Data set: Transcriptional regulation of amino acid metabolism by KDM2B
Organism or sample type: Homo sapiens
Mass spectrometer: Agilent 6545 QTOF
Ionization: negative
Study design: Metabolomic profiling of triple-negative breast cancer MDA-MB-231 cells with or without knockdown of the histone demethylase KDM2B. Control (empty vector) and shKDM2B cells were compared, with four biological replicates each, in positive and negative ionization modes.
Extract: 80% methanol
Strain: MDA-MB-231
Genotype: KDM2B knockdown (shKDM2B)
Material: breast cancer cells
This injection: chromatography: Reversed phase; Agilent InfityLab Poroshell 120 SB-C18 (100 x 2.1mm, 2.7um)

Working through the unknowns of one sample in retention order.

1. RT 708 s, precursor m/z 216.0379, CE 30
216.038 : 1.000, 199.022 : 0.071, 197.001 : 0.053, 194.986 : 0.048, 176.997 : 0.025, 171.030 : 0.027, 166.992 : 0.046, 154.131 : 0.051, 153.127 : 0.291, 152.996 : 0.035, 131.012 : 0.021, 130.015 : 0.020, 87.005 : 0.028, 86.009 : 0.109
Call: Not annotated.

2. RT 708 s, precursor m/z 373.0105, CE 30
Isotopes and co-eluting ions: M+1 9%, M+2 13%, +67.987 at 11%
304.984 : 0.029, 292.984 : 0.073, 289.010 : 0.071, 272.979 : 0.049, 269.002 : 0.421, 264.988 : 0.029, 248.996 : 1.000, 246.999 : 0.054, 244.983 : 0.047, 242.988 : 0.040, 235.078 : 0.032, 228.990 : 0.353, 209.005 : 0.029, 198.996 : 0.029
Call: Reads as metal adduct ion. Estimated probability 0.55.

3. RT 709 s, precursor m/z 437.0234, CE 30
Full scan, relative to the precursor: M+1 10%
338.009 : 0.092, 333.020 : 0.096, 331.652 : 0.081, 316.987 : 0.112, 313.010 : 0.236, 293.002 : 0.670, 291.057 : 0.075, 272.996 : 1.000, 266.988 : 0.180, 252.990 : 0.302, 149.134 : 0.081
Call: Tentative formulas, best first: C13H14N2O13P- (89% of fragment height).

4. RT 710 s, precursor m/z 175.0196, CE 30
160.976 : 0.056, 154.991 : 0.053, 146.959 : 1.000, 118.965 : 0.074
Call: Reads as inorganic or metal-containing ion. Estimated probability 0.80.

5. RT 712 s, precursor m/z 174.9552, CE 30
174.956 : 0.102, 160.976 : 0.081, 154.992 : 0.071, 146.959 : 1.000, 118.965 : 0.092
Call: Reads as calcium adduct ion (CaC3H3O6-). A better scan would help confirm this. Estimated probability 0.83.

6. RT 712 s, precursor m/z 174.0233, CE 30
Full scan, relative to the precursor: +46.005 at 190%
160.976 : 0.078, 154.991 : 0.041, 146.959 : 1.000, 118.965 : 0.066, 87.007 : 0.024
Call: Reads as inorganic or metal-containing ion. Estimated probability 0.80.

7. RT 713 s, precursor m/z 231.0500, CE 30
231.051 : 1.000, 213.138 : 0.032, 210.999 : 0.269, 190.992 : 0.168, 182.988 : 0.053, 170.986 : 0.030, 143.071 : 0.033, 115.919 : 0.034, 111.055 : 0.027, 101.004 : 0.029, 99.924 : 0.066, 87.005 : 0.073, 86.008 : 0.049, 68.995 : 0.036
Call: No confident match or formula.

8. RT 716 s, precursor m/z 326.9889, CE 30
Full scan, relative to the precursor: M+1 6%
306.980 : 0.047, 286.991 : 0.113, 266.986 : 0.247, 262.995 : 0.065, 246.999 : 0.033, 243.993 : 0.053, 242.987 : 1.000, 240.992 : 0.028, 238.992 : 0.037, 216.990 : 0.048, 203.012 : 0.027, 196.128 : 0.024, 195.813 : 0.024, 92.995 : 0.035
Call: Tentative formulas, best first: C14H6ClF2O5- (62% of fragment height).

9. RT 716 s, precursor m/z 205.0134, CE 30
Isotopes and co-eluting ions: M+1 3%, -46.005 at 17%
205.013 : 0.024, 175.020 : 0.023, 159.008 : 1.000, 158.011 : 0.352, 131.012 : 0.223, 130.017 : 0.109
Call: Tentative composition C10H5O5-. This ion alone may not settle the call. Estimated probability 0.58.

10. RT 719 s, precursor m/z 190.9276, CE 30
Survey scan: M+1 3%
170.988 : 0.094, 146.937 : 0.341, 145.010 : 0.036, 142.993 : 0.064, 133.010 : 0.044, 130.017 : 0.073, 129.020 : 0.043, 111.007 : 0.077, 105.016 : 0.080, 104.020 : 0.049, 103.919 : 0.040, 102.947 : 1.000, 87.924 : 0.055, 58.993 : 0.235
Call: Reads as inorganic or metal-containing ion. Estimated probability 0.80.

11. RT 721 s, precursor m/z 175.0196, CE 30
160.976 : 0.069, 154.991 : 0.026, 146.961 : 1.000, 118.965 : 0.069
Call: Reads as inorganic or metal-containing ion. Estimated probability 0.80.

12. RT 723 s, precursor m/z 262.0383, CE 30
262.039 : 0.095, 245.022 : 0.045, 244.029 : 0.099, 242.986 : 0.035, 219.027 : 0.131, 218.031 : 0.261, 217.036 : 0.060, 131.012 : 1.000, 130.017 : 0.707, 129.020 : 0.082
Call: Reads as metal adduct ion. Estimated probability 0.60.

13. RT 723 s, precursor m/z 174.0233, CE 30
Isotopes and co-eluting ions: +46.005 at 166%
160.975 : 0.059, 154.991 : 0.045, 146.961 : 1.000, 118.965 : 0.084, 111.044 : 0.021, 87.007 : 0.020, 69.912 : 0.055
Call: Reads as inorganic or metal-containing ion. Estimated probability 0.80.

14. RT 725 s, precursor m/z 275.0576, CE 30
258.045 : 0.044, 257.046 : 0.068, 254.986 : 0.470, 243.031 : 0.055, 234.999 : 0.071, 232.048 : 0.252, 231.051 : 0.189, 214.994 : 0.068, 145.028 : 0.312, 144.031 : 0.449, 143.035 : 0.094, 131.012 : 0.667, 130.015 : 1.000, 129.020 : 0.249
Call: Reads as nickel adduct ion (NiC12H15N3O-). Estimated probability 0.51.

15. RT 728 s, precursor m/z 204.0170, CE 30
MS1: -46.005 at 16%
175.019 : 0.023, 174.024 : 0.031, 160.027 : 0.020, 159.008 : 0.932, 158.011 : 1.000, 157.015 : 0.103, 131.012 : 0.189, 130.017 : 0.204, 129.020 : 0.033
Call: Neutral losses: CH2O2 to 158.011, C2H2O3 to 130.017.

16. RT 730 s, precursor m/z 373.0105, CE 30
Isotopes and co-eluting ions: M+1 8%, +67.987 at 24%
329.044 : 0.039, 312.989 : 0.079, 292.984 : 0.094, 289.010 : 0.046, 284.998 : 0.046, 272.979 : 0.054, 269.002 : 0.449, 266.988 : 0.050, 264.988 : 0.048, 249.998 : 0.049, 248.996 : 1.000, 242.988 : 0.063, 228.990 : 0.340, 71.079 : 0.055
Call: Reads as metal adduct ion. Estimated probability 0.55.

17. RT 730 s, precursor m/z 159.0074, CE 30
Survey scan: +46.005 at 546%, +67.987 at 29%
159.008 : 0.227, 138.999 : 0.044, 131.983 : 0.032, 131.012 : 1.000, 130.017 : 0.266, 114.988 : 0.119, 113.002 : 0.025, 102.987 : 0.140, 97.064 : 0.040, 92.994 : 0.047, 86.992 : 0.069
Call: C9H3O3-; most likely C9H4O3 as [M-H]-. No structure assigned. Estimated probability 0.84.

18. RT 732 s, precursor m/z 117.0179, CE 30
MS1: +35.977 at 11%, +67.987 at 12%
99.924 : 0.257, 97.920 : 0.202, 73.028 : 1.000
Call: Reads as inorganic or metal-containing ion. A better scan would help confirm this. Estimated probability 0.78.

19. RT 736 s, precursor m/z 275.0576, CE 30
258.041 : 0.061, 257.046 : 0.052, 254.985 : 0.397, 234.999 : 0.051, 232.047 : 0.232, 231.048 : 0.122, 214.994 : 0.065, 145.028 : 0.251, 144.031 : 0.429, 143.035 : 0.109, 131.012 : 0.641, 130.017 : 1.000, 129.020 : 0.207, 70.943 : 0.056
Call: Reads as nickel adduct ion (NiC12H15N3O-). Estimated probability 0.51.

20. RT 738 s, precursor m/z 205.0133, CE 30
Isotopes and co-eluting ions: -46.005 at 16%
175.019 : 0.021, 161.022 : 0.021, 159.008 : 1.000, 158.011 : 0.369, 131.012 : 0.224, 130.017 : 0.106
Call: Tentative composition C10H5O5-. This ion alone may not settle the call. Estimated probability 0.52.

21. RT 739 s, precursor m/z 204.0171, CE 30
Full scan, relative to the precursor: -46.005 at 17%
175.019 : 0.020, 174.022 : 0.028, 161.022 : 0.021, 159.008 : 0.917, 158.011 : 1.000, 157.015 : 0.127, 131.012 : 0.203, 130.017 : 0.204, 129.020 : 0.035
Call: Neutral losses: CH2O2 to 158.011, C2H2O3 to 130.017.

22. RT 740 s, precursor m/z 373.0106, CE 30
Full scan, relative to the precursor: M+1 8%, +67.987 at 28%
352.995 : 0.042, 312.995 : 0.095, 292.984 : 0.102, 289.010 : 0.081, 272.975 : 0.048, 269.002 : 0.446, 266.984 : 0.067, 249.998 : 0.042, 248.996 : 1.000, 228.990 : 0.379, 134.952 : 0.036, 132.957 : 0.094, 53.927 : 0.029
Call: Reads as metal adduct ion. Estimated probability 0.55.

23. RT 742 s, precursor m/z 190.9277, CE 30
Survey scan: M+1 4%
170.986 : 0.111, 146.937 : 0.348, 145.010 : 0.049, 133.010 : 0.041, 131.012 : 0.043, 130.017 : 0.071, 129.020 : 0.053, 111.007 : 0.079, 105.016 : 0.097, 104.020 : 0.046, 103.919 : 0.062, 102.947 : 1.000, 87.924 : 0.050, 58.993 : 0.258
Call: Reads as inorganic or metal-containing ion. Estimated probability 0.80.

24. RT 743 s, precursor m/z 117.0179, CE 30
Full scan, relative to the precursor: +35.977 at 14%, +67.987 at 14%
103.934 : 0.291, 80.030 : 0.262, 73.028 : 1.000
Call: Reads as inorganic or metal-containing ion. A better scan would help confirm this. Estimated probability 0.78.

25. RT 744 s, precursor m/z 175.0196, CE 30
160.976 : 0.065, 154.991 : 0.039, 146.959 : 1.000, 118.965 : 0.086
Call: Reads as inorganic or metal-containing ion. Estimated probability 0.80.

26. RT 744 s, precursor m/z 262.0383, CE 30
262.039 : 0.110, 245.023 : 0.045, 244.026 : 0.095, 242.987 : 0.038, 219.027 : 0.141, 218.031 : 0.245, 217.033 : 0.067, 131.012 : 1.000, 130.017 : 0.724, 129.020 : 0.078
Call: Reads as metal adduct ion. Estimated probability 0.60.

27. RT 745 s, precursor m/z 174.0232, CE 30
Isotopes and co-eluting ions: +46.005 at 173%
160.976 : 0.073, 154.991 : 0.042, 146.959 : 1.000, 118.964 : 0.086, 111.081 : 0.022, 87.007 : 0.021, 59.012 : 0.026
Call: Reads as inorganic or metal-containing ion. Estimated probability 0.80.

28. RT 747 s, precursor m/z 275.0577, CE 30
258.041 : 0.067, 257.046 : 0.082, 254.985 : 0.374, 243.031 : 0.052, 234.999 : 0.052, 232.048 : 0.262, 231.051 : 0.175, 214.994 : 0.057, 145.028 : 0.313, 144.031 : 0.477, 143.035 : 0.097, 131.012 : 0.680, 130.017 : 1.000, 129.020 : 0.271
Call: Reads as nickel adduct ion (NiC12H15N3O-). Estimated probability 0.51.

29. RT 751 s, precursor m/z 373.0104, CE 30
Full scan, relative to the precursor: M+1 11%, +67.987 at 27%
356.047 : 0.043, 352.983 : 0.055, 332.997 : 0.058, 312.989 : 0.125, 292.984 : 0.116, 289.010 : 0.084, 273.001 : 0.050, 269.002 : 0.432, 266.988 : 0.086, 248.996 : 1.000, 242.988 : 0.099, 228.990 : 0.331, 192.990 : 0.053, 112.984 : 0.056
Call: Reads as metal adduct ion. Estimated probability 0.55.
